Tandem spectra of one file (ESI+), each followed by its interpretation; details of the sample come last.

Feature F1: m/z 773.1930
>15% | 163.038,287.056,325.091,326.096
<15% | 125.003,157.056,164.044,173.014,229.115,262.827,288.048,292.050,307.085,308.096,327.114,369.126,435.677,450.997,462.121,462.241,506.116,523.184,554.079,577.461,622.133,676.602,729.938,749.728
Ion C36H37O19+, likely [M+H]+ of C36H36O19; structure open. Class: Flavonoids. Eluted at 2.7 min.
Structure candidates for C36H36O19 [M+H]+, most likely first: 0.19 O=C(C=Cc1ccc(O)c(O)c1)OC1C(OC2C(Oc3c(-c4ccc(O)cc4)oc4cc(O)cc(O)c4c3=O)OC(CO)C(O)C2O)OC(CO)C(O)C1O; 0.06 O=C(C=Cc1ccc(O)c(O)c1)OC1C(Oc2c(-c3ccc(O)cc3)oc3cc(OC4OC(CO)C(O)C(O)C4O)cc(O)c3c2=O)OC(CO)C(O)C1O (in silico); 0.03 O=C(C=Cc1ccc(O)c(O)c1)OC1C(Oc2cc(O)c3c(=O)c(OC4OC(CO)C(O)C(O)C4O)c(-c4ccc(O)cc4)oc3c2)OC(CO)C(O)C1O (in silico); 0.72 none of these
Annotated peaks: 163.038 C9H7O3+; 287.056 C15H11O6+; 307.085 C8H19O12+; 325.091 C15H17O8+; 369.126 C28H17O+; 523.184 C25H31O12+

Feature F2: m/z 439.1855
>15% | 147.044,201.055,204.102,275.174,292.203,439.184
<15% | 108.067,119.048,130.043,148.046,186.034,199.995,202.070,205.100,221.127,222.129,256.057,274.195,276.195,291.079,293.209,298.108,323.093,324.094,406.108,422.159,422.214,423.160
Ion formula probably C24H27N2O6+. This scan alone may not settle the call. Eluted at 2.8 min.
Annotated peaks: 147.044 C9H7O2+; 201.055 C12H9O3+; 204.102 C12H14NO2+; 222.129 C16H16N+; 275.174 C16H23N2O2+; 323.093 C19H15O5+; 422.159 C24H24NO6+ loss of NH3; 439.184 C24H27N2O6+ precursor

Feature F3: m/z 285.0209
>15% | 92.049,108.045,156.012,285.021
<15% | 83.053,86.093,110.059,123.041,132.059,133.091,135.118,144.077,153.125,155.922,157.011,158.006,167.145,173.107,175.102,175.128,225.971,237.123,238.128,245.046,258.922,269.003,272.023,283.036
Likely Sulfachloropyridazine, Nc1ccc(S(=O)(=O)Nc2ccc(Cl)nn2)cc1 (C10H9ClN4O2S, [M+H]+). Class: Benzene and substituted derivatives. Eluted at 2.5 min.
Structure candidates for C10H9ClN4O2S [M+H]+, most likely first: 0.89 Sulfachloropyridazine, Nc1ccc(S(=O)(=O)Nc2ccc(Cl)nn2)cc1; 0.04 Sulfaclozine, Nc1ccc(S(=O)(=O)Nc2cncc(Cl)n2)cc1; 0.07 none of these
Annotated peaks: 92.049 C6H6N+ from *c1ccc(N)cc1; 108.045 C6H6NO+; 156.012 C6H6NO2S+ from *S(=O)(=O)c1ccc(N)cc1; 285.021 C10H10ClN4O2S+ precursor

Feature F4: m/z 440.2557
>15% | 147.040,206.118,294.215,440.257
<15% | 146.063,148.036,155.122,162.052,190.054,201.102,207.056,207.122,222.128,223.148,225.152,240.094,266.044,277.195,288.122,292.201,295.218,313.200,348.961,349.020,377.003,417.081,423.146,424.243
Ion formula probably C25H34N3O4+. Eluted at 2.5 min.
Structure candidates for C25H33N3O4 [M+H]+, most likely first: 0.11 O=C(C=Cc1ccc(O)cc1)NCCCCNCCCNC(=O)CCc1ccc(O)cc1 (in silico); 0.03 NCCCNCCCCN(C(=O)C=Cc1ccc(O)cc1)C(=O)CCc1ccc(O)cc1 (in silico); 0.86 none of these
Annotated peaks: 147.040 C4H7N2O4+; 148.036 C3H6N3O4+; 162.052 C4H8N3O4+; 201.102 C12H13N2O+; 206.118 C12H16NO2+; 207.056 C13H7N2O+; 222.128 C16H16N+; 223.148 C17H19+; 277.195 C21H25+; 288.122 C16H18NO4+; 292.201 C16H26N3O2+; 440.257 C25H34N3O4+ precursor

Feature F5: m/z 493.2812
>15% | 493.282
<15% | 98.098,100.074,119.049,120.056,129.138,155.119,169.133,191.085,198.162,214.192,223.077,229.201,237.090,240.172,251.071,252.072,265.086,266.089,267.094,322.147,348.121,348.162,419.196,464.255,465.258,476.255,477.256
Tentatively O=C1CC2NCCCNCCCCN(CCCN1)C(=O)C1c3c(cccc32)OC1c1ccc(O)cc1 or a related isomer (C28H36N4O4, [M+H]+). Eluted at 2.5 min.
Structure candidates for C28H36N4O4 [M+H]+, most likely first: 0.27 O=C1C2c3cc(ccc3OC2c2ccc(O)cc2)C2CC(O)=NCCCN1CCCCNCCCN2; 0.15 O=C1CC2NCCCNCCCCN(CCCN1)C(=O)C=Cc1ccc(O)c(c1)Oc1ccc2cc1; 0.14 O=C1CC2NCCCNCCCCN(CCCN1)C(=O)C1c3c(cccc32)OC1c1ccc(O)cc1; 0.44 none of these
Annotated peaks: 119.049 C8H7O+; 120.056 C6H6N3+; 129.138 C7H17N2+; 155.119 C8H15N2O+; 169.133 C9H17N2O+; 191.085 C15H11+; 214.192 C11H24N3O+; 223.077 C15H11O2+; 229.201 C11H25N4O+; 251.071 C16H11O3+; 265.086 C17H13O3+; 348.121 C21H18NO4+; 419.196 C25H27N2O4+ loss of C3H10N2; 464.255 C27H34N3O4+ loss of CH3N; 476.255 C28H34N3O4+ loss of NH3; 493.282 C28H37N4O4+ precursor

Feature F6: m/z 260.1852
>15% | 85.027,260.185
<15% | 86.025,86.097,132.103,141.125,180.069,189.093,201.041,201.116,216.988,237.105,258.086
Ion formula probably C13H26NO4+. Eluted at 2.6 min.

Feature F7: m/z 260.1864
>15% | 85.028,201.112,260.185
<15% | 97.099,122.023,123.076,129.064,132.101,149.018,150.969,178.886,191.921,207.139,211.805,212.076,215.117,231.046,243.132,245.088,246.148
Ion formula probably C13H26NO4+. Eluted at 2.6 min.

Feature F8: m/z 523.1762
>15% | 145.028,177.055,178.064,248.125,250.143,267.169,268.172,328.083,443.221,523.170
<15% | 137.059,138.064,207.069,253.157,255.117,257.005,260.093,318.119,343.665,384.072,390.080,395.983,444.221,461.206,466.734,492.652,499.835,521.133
Ion C24H31N2O9S+, likely [M+H]+ of C24H30N2O9S; structure open. Class: Cinnamic acids and derivatives. This scan alone may not settle the call. Eluted at 2.9 min.
Structure candidates for C24H30N2O9S [M+H]+, most likely first: 0.15 COc1cc(CCC(=O)NCCCCNC(=O)C=Cc2ccc(OS(=O)(=O)O)c(OC)c2)ccc1O (in silico); 0.85 none of these
Annotated peaks: 137.059 C8H9O2+; 145.028 C9H5O2+; 177.055 C10H9O3+; 207.069 C8H15O4S+; 250.143 C14H20NO3+; 318.119 C13H20NO8+; 384.072 C16H18NO8S+; 443.221 C24H31N2O6+ loss of SO3; 523.170 C24H31N2O9S+ precursor

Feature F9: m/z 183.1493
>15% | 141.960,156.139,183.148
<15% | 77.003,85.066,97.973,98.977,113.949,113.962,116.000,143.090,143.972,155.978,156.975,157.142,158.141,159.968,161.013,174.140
Ion C10H19N2O+, likely [M+H]+ of C10H18N2O; structure open. This scan alone may not settle the call. Eluted at 3.0 min.
Annotated peaks: 156.139 C9H18NO+ loss of HCN; 183.148 C10H19N2O+ precursor

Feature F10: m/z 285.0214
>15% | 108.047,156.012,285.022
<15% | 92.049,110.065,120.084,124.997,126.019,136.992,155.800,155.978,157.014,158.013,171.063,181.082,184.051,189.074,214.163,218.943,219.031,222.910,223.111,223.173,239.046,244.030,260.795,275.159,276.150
Likely Sulfachloropyridazine, Nc1ccc(S(=O)(=O)Nc2ccc(Cl)nn2)cc1 or a close isomer (C10H9ClN4O2S, [M+H]+). Class: Benzene and substituted derivatives. This scan alone may not settle the call. Eluted at 2.5 min.
Structure candidates for C10H9ClN4O2S [M+H]+, most likely first: 0.30 Sulfaclozine, Nc1ccc(S(=O)(=O)Nc2cncc(Cl)n2)cc1; 0.24 Sulfachloropyridazine, Nc1ccc(S(=O)(=O)Nc2ccc(Cl)nn2)cc1; 0.46 none of these
Annotated peaks: 92.049 C6H6N+; 156.012 C6H6NO2S+; 285.022 C10H10ClN4O2S+ precursor

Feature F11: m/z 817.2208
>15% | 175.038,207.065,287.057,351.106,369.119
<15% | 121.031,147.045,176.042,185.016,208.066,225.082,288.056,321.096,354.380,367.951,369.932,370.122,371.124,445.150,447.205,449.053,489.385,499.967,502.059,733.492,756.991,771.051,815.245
Tentatively COc1cc(C=CC(=O)OC2C(OC3C(CO)OC(Oc4c(-c5ccc(O)cc5)oc5cc(O)cc(O)c5c4=O)C(O)C3O)OC(CO)C(O)C2O)cc(OC)c1O or a related isomer (C38H40O20, [M+H]+). Class: Flavonoids. Eluted at 2.8 min.
Structure candidates for C38H40O20 [M+H]+, most likely first: 0.24 COc1cc(C=CC(=O)OC2C(OC3C(Oc4c(-c5ccc(O)cc5)oc5cc(O)cc(O)c5c4=O)OC(CO)C(O)C3O)OC(CO)C(O)C2O)cc(OC)c1O; 0.11 COc1cc(C=CC(=O)OCC2OC(Oc3c(-c4ccc(O)cc4)oc4cc(OC5OC(CO)C(O)C(O)C5O)cc(O)c4c3=O)C(O)C(O)C2O)cc(OC)c1O; 0.06 COc1cc(C=CC(=O)OC2C(Oc3c(-c4ccc(OC5OC(CO)C(O)C(O)C5O)cc4)oc4cc(O)cc(O)c4c3=O)OC(CO)C(O)C2O)cc(OC)c1O; 0.05 COc1cc(C=CC(=O)OC2C(OC3C(CO)OC(Oc4c(-c5ccc(O)cc5)oc5cc(O)cc(O)c5c4=O)C(O)C3O)OC(CO)C(O)C2O)cc(OC)c1O; 0.54 none of these
Annotated peaks: 147.045 C9H7O2+; 175.038 C10H7O3+; 207.065 C11H11O4+; 287.057 C15H11O6+; 351.106 C17H19O8+; 369.119 C17H21O9+

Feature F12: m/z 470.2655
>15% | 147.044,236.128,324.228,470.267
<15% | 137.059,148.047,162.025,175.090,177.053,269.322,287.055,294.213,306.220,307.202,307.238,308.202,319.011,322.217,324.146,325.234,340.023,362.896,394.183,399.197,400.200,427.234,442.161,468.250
Ion C26H36N3O5+, likely [M+H]+ of C26H35N3O5; structure open. This scan alone may not settle the call. Eluted at 2.7 min.
Annotated peaks: 147.044 C9H7O2+; 236.128 C13H18NO3+; 307.202 C17H27N2O3+; 307.238 C18H31N2O2+; 308.202 C21H26NO+; 322.217 C22H28NO+; 324.228 C17H30N3O3+; 400.200 C25H26N3O2+ loss of CH10O3; 470.267 C26H36N3O5+ precursor

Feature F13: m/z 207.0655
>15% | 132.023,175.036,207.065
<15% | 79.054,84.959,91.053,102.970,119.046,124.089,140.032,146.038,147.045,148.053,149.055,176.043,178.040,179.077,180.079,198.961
Ion C11H11O4+, likely [M+H]+ of C11H10O4; structure open. Eluted at 2.8 min.

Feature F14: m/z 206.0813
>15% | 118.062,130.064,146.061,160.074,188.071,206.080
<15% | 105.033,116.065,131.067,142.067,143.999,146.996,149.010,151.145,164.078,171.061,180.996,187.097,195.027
Ion formula C11H12NO3+; adduct and structure open. This scan alone may not settle the call. Eluted at 2.6 min.

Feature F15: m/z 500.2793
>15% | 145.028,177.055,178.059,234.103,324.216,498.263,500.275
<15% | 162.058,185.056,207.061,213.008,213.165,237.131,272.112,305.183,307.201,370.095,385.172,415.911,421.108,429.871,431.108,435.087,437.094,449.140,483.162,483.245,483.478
Ion C27H38N3O6+, likely [M+H]+ of C27H37N3O6; structure open. This scan alone may not settle the call. Eluted at 2.8 min.
Structure candidates for C27H37N3O6 [M+H]+, most likely first: 0.11 COc1cc(C=CC(=O)NCCCCNCCCCNC(=O)CCc2ccc(O)c(O)c2)ccc1O (in silico); 0.08 COc1cc(C=CC(=O)NCCCCNCCCNC(=O)CCc2ccc(O)c(OC)c2)ccc1O (in silico); 0.81 none of these
Annotated peaks: 145.028 C9H5O2+; 177.055 C10H9O3+; 185.056 C7H9N2O4+; 207.061 C6H11N2O6+; 213.165 C16H21+; 234.103 C15H12N3+; 272.112 C12H18NO6+; 307.201 C17H27N2O3+; 324.216 C18H30NO4+; 500.275 C27H38N3O6+ precursor

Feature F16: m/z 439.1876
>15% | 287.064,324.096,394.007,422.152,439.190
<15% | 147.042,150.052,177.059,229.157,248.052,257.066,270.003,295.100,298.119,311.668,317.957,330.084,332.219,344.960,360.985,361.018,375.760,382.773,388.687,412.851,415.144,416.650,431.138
Ion formula probably C24H27N2O6+. This scan alone may not settle the call. Eluted at 2.9 min.

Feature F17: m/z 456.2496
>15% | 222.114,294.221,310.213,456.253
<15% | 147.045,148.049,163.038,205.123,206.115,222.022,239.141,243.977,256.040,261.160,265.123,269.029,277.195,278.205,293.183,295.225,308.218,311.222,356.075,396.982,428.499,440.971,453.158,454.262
Ion C25H34N3O5+, likely [M+H]+ of C25H33N3O5; structure open. Eluted at 2.5 min.
Structure candidates for C25H33N3O5 [M+H]+, most likely first: 0.11 O=C(C=Cc1ccc(O)cc1)NCCCCNCCCNC(=O)CCc1ccc(O)c(O)c1 (in silico); 0.08 O=C(C=Cc1ccc(O)c(O)c1)NCCCCNCCCNC(=O)CCc1ccc(O)cc1 (in silico); 0.04 NCCCNCCCCN(C(=O)C=Cc1ccc(O)cc1)C(=O)CCc1ccc(O)c(O)c1; 0.77 none of these
Annotated peaks: 147.045 C9H7O2+; 163.038 C9H7O3+; 205.123 C13H17O2+; 261.160 C15H21N2O2+; 265.123 C18H17O2+; 277.195 C21H25+; 294.221 C21H28N+; 310.213 C16H28N3O3+; 456.253 C25H34N3O5+ precursor

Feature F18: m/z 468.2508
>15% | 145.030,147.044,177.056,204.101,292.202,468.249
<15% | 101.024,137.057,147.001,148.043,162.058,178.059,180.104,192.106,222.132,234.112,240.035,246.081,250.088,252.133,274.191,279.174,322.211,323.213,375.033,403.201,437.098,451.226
Tentatively COc1cc(C=CC(=O)NCCCCN(CCCN)C(=O)C=Cc2ccc(O)cc2)ccc1O or a related isomer (C26H33N3O5, [M+H]+). Class: Cinnamic acids and derivatives. Eluted at 2.8 min.
Structure candidates for C26H33N3O5 [M+H]+, most likely first: 0.11 COc1cc(C=CC(=O)NCCCCN(CCCN)C(=O)C=Cc2ccc(O)cc2)ccc1O; 0.11 COc1cc(C=CC(=O)NCCCCNCCCNC(=O)C=Cc2ccc(O)cc2)ccc1O; 0.10 COc1cc(C=CC(=O)N(CCCCN)CCCNC(=O)C=Cc2ccc(O)cc2)ccc1O; 0.05 COc1cc(C=CC(=O)NCCCNCCCCNC(=O)C=Cc2ccc(O)cc2)ccc1O; 0.63 none of these
Annotated peaks: 101.024 C4H5O3+; 137.057 C3H9N2O4+; 147.044 C9H7O2+; 204.101 C12H14NO2+; 222.132 C9H20NO5+; 234.112 C13H16NO3+; 250.088 C16H12NO2+; 252.133 C12H18N3O3+; 274.191 C16H24N3O+; 279.174 C20H23O+; 292.202 C16H26N3O2+; 322.211 C17H28N3O3+; 323.213 C21H27N2O+; 403.201 C25H27N2O3+ loss of CH7NO2; 451.226 C26H31N2O5+ loss of NH3; 468.249 C26H34N3O5+ precursor

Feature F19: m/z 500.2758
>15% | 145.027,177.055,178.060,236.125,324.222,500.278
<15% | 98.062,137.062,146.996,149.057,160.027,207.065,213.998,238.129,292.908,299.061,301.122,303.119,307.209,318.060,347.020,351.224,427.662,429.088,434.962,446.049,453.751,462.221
Ion formula probably C27H38N3O6+. Eluted at 2.8 min.
Annotated peaks: 149.057 C4H9N2O4+; 177.055 C10H9O3+; 207.065 C11H11O4+; 236.125 C8H18N3O5+; 500.278 C27H38N3O6+ precursor

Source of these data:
Source: Homo sapiens
MS platform: impact
Time: day 18
Method: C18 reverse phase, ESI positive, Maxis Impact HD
Extract: ethanol-water (9:1)
Clinical group: healthy
Material: feces
Title: Malawi Legume Study
MassIVE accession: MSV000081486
